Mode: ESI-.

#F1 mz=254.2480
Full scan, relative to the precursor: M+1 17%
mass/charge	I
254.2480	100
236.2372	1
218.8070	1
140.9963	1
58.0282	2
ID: Ion formula C16H32NO-; adduct and structure open. A better scan would help confirm this. RT = 1.8 min Collision energy 35.

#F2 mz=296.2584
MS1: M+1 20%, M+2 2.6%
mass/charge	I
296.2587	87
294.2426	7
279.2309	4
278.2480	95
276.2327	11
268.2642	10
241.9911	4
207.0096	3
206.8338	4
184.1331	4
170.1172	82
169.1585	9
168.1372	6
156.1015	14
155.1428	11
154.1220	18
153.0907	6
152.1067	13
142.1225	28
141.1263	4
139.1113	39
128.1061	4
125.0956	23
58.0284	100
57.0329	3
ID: Ion formula C18H34NO2-; adduct and structure open. RT = 1.8 min Collision energy 35.

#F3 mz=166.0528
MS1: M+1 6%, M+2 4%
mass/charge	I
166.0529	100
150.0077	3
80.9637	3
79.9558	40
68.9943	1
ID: Likely inorganic or metal-containing ion. A better scan would help confirm this. RT = 1.9 min Collision energy 35.

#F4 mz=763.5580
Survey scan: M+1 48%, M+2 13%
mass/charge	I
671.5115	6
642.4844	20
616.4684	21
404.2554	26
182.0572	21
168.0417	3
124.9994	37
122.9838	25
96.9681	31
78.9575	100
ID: Best ion formula, uncertain: C40H80N2O9P-. Much of the strong signal is not assigned to this ion. RT = 1.9 min Collision energy 35.

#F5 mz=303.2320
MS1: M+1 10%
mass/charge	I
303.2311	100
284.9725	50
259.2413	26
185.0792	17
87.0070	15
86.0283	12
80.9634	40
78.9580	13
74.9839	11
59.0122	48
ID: Ion formula C20H31O2-; adduct and structure open. A better scan would help confirm this. Much of the strong signal is not assigned to this ion. RT = 1.9 min Collision energy 35.

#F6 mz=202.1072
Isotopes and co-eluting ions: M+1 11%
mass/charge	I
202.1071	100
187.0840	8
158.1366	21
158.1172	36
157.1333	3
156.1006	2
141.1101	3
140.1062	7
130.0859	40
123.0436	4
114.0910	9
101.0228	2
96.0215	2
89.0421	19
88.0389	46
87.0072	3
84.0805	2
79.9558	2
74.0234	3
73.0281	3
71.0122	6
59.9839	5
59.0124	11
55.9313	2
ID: Ion formula C9H16NO4-; adduct and structure open. A better scan would help confirm this. RT = 2.0 min Collision energy 35.

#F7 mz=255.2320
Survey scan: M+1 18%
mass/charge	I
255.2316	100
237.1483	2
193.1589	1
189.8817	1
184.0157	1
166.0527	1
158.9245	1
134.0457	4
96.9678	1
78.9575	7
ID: Likely formula C16H32O2 ([M-H]-, ion C16H31O2-). RT = 2.1 min Collision energy 35.

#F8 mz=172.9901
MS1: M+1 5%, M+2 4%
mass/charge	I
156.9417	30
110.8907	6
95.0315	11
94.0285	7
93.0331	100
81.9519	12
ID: Ion formula C6H5O4S-; adduct and structure open. A better scan would help confirm this. RT = 2.1 min Collision energy 35.

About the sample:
Species: Mus musculus
Instrument: Thermo Q Exactive Orbitrap
Method: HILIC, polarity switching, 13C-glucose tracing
Material: placenta
Genotype: Akita (diabetic dam)
This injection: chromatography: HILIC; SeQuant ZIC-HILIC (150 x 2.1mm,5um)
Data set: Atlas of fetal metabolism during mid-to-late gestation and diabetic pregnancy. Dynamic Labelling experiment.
